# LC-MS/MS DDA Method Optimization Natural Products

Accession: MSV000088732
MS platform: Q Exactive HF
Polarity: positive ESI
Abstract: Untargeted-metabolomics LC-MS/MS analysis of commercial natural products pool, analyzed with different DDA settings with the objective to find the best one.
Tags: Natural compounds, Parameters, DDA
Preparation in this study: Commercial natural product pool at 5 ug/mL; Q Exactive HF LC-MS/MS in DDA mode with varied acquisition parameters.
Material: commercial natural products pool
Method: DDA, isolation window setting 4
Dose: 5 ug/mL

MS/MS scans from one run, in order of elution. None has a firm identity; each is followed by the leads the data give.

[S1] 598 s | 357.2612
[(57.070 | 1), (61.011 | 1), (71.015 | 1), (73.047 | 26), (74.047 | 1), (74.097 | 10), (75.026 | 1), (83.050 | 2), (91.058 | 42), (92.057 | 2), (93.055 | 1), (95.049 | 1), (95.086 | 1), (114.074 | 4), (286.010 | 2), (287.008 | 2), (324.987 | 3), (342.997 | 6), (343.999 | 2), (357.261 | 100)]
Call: Ion formula C18H38NaO5+; adduct and structure open. This ion alone may not settle the call.

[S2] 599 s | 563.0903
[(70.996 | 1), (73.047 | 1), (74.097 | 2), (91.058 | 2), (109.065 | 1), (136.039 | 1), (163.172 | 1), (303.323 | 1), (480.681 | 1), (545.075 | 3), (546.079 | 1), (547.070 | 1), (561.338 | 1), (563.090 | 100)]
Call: Reads as siloxane background ion. This scan alone may not settle the call.

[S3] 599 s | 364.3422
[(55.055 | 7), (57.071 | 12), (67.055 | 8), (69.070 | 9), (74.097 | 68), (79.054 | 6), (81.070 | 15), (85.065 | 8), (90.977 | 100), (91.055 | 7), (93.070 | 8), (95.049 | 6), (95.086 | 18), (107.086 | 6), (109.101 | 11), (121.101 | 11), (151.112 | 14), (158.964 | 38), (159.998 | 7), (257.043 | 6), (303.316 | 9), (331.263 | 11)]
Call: Ion formula probably C20H46NO4+. This spectrum alone may not be enough to confirm it.

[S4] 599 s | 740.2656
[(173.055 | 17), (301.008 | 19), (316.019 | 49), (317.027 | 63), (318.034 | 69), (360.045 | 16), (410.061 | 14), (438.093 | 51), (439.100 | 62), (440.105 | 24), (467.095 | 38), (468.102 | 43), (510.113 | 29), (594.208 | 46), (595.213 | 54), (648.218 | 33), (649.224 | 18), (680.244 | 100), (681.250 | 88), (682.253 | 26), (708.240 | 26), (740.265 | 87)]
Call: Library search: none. No formula scored well. Losses from the precursor: CH4O to 708.240, C2H4O2 to 680.244, C6H10O4 to 594.208.

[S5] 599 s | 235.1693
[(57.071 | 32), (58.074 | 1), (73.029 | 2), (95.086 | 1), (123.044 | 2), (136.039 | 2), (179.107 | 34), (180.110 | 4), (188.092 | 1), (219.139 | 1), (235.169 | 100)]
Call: Tentatively 3,5-Ditert-butyl-4-hydroxybenzaldehyde, CC(C)(C)c1cc(C=O)cc(C(C)(C)C)c1O (C15H22O2, [M+H]+).
Candidates for C15H22O2 [M+H]+, with the chance of each: 3,5-Ditert-butyl-4-hydroxybenzaldehyde, CC(C)(C)c1cc(C=O)cc(C(C)(C)C)c1O, p=0.58; 3,5-Di-tert-butylsalicylaldehyde, CC(C)(C)c1cc(C=O)c(O)c(C(C)(C)C)c1, p=0.06; other, p=0.36
Assigned peaks: 235.169 precursor; 179.107 C11H15O2+ (C4H8 lost); 123.044 C7H7O2+; 73.029 C3H5O2+; 57.071 C4H9+

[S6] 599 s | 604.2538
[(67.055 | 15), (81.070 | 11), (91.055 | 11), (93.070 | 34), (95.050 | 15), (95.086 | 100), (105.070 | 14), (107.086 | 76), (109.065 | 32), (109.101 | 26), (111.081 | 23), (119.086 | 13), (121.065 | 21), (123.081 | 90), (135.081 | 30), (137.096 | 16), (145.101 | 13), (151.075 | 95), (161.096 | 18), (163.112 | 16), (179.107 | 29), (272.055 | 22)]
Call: Ion formula probably C34H38NO9+.
Candidates for C34H41NO11 [M+H-2H2O]+, with the chance of each: Demethyl-desacetyl-rifamycin S, CC1=CC=CC(C)C(O)C(C)C(O)C(C)C(O)C(C)C(O)C=COC2(C)Oc3c(C)c(O)c4c(c3C2=O)C(=O)C=C(NC1=O)C4=O, p=0.10; other, p=0.90
Assigned peaks: 272.055 C14H10NO5+; 179.107 C11H15O2+; 163.112 C11H15O+; 161.096 C11H13O+; 151.075 C9H11O2+; 145.101 C11H13+; 137.096 C9H13O+; 135.081 C9H11O+; 123.081 C8H11O+; 121.065 C8H9O+; 119.086 C9H11+; 111.081 C7H11O+; 109.101 C8H13+; 109.065 C7H9O+; 107.086 C8H11+; 105.070 C8H9+; 95.086 C7H11+; 95.050 C6H7O+; 93.070 C7H9+; 91.055 C7H7+; 81.070 C6H9+; 67.055 C5H7+

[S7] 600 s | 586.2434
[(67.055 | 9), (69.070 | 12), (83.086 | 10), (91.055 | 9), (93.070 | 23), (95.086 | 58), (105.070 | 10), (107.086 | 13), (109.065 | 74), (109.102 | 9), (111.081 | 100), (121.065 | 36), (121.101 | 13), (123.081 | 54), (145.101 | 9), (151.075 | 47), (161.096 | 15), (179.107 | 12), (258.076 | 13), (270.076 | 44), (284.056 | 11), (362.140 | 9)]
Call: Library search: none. Ranked ion formulas (unconfirmed): C34H36NO8+ (93% of fragment height). If right, neutral C34H35NO8, [M+H]+. Under C34H36NO8+: assigned ions: 362.140 C22H20NO4+, 284.056 C15H10NO5+, 270.076 C15H12NO4+, 258.076 C14H12NO4+, 179.107 C11H15O2+, 161.096 C11H13O+, 151.075 C9H11O2+, 145.101 C11H13+, 123.081 C8H11O+, 121.101 C9H13+, 121.065 C8H9O+, 111.081 C7H11O+, 109.102 C8H13+, 109.065 C7H9O+, 107.086 C8H11+, 105.070 C8H9+, 95.086 C7H11+, 93.070 C7H9+, 91.055 C7H7+, 83.086 C6H11+, 69.070 C5H9+, 67.055 C5H7+.

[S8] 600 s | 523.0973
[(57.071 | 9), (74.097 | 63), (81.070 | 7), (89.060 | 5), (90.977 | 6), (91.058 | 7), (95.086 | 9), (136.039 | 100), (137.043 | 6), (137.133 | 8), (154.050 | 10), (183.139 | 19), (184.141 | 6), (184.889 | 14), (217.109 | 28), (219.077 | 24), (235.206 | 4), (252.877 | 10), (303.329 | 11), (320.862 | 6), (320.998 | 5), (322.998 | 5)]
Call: Reads as siloxane background ion. This scan alone may not settle the call.
